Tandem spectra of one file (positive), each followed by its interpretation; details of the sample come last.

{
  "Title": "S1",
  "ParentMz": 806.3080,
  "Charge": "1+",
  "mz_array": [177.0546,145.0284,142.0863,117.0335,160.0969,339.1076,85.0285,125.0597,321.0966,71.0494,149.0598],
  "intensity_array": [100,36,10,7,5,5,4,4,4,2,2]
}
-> Tentative composition C35H52NO20+. Observed at 7.7 min.
Annotated peaks: 339.1076 C16H19O8+; 177.0546 C10H9O3+; 160.0969 C7H14NO3+; 145.0284 C9H5O2+; 142.0863 C7H12NO2+; 125.0597 C7H9O2+; 117.0335 C8H5O+; 85.0285 C4H5O2+

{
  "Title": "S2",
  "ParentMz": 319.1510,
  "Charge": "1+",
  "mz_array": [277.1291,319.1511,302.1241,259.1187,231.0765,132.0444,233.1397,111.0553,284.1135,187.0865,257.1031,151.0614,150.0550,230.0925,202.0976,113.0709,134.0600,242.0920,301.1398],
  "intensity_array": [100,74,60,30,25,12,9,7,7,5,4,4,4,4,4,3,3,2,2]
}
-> Mass differences fit NH3 to 302.1241. Tentative formulas, best first: C14H19N6O3+, score 0.72; C13H23N2O7+, score 0.28. If right, neutral C14H18N6O3, [M+H]+. Under C14H19N6O3+: assigned ions: 302.1241 C14H16N5O3+, 284.1135 C14H14N5O2+, 277.1291 C13H17N4O3+, 259.1187 C13H15N4O2+, 257.1031 C13H13N4O2+, 233.1397 C12H17N4O+, 231.0765 C12H11N2O3+, 230.0925 C12H12N3O2+, 187.0865 C11H11N2O+, 151.0614 C6H7N4O+, 150.0550 C8H8NO2+, 132.0444 C8H6NO+, 111.0553 C5H7N2O+. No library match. Observed at 7.7 min.

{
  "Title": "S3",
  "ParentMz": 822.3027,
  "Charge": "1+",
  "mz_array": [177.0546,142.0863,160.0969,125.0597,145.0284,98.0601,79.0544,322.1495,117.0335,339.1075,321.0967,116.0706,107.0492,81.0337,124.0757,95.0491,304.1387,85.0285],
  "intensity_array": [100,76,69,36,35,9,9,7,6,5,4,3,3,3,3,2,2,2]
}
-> Fragments with one fitting formula: 160.0969 C7H14NO3+, 142.0863 C7H12NO2+, 125.0597 C7H9O2+, 98.0601 C5H8NO+, 79.0544 C6H7+. No confident formula. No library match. Observed at 7.7 min.

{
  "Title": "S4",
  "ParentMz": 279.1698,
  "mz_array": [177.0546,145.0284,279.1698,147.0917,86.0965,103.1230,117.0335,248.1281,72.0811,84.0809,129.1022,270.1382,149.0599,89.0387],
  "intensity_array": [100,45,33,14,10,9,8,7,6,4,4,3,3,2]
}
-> [M+H]+ of C15H22N2O3; best candidate, uncertain: Feruloylcadaverine, COc1cc(C=CC(=O)NCCCCCN)ccc1O. Class: Cinnamic acids and derivatives. Observed at 7.7 min.
Possible structures for C15H22N2O3 [M+H]+ (probability): Feruloylcadaverine, COc1cc(C=CC(=O)NCCCCCN)ccc1O 0.53; none of these 0.47
Annotated peaks: 279.1698 C15H23N2O3+ (precursor); 248.1281 C14H18NO3+ (loss of CH5N); 177.0546 C10H9O3+ (loss of C5H14N2); 147.0917 C9H11N2+ (loss of C6H12O3); 145.0284 C9H5O2+ (loss of C6H18N2O); 117.0335 C8H5O+ (loss of C7H18N2O2); 103.1230 C5H15N2+ (loss of C10H8O3); 86.0965 C5H12N+ (loss of C10H11NO3); 84.0809 C5H10N+ (loss of C10H13NO3); 72.0811 C4H10N+

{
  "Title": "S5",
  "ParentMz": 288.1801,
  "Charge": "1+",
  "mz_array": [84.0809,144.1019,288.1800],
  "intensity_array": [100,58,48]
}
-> Ion C14H26NO5+, likely [M+H]+ of C14H25NO5; structure open. Observed at 7.8 min.
Annotated peaks: 288.1800 C14H26NO5+ (precursor); 144.1019 C7H14NO2+ (loss of C7H12O3); 84.0809 C5H10N+

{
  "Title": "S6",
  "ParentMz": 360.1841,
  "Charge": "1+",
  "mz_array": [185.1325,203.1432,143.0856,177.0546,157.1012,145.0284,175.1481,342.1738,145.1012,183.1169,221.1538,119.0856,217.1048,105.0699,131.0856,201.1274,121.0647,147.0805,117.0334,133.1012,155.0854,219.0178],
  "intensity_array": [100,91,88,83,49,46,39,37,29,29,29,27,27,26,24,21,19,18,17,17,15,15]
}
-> Tentative composition C17H30NO5S+. Observed at 7.8 min.
Annotated peaks: 342.1738 C17H28NO4S+ (loss of H2O); 221.1538 C14H21O2+ (loss of C3H9NO3S); 217.1048 C14H17S+ (loss of C3H13NO5); 203.1432 C14H19O+ (loss of C3H11NO4S); 201.1274 C14H17O+ (loss of C3H13NO4S); 185.1325 C14H17+ (loss of C3H13NO5S); 183.1169 C14H15+ (loss of C3H15NO5S); 177.0546 C10H9O3+ (loss of C7H21NO2S); 175.1481 C13H19+ (loss of C4H11NO5S); 157.1012 C12H13+; 155.0854 C12H11+; 147.0805 C10H11O+; 145.1012 C11H13+; 145.0284 C9H5O2+; 143.0856 C11H11+; 133.1012 C10H13+; 131.0856 C10H11+; 121.0647 C8H9O+; 119.0856 C9H11+; 117.0334 C8H5O+; 105.0699 C8H9+

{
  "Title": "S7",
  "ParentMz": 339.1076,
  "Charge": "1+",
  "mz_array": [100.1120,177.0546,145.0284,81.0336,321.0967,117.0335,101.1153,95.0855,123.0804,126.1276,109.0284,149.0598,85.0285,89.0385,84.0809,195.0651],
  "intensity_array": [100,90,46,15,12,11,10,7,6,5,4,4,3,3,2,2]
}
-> Tentative composition C16H19O8+. Observed at 7.8 min.
Possible structures for C16H20O9 [M+H-H2O]+ (probability): HY-N2723, COc1cc(C=CC(=O)OCC2OC(O)C(O)C(O)C2O)ccc1O 0.07; Feruloyl Hexoside, COc1cc(C=CC(=O)OC2OC(CO)C(O)C(O)C2O)ccc1O 0.04; none of these 0.89
Annotated peaks: 321.0967 C16H17O7+ (loss of H2O); 177.0546 C10H9O3+ (loss of C6H10O5); 145.0284 C9H5O2+ (loss of C7H14O6); 123.0804 C8H11O+; 117.0335 C8H5O+; 109.0284 C6H5O2+; 95.0855 C7H11+; 81.0336 C5H5O+

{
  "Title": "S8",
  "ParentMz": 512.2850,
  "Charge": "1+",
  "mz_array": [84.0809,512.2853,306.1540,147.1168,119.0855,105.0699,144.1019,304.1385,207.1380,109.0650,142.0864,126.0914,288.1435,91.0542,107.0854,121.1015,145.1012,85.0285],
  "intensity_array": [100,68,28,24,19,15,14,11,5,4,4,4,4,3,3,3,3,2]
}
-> Tentative composition C26H42NO9+. Observed at 7.8 min.
Annotated peaks: 512.2853 C26H42NO9+ (precursor); 306.1540 C13H24NO7+; 304.1385 C13H22NO7+; 207.1380 C13H19O2+; 147.1168 C11H15+; 144.1019 C7H14NO2+; 119.0855 C9H11+; 105.0699 C8H9+; 84.0809 C5H10N+

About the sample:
Source: Solanum lycopersicum
Acquired on: Q Exactive
Preparation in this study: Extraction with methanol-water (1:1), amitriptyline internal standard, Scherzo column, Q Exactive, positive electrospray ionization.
This injection: method: Scherzo column, positive ESI, Q Exactive; material: Roots; extract: methanol-water (1:1)
Project: Tomato Endophyte Positive Mode
Accession: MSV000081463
